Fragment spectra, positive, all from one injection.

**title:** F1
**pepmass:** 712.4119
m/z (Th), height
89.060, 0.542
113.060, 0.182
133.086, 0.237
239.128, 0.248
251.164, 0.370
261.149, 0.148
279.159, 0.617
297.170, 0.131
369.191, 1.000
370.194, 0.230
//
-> By mass alone: 113.060 C6H9O2+, 89.060 C4H9O2+. It comes off at 7.8 min.

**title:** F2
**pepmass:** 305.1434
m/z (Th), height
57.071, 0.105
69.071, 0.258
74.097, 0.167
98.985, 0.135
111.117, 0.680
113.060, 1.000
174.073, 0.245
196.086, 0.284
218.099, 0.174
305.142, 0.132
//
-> By mass alone: 113.060 C6H9O2+, 111.117 C8H15+, 74.097 C4H12N+, 69.071 C5H9+, 57.071 C4H9+. It comes off at 7.8 min.

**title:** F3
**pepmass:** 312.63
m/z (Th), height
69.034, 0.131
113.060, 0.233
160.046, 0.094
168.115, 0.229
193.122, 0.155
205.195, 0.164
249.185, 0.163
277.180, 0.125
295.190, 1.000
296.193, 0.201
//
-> By mass alone: 69.034 C4H5O+. It comes off at 7.8 min.

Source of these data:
Species: Theonella swinhoei
Instrument: Q Exactive
Preparation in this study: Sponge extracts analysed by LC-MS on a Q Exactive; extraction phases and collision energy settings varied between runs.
Data set: Theonella swinhoei (white chemotype)
MassIVE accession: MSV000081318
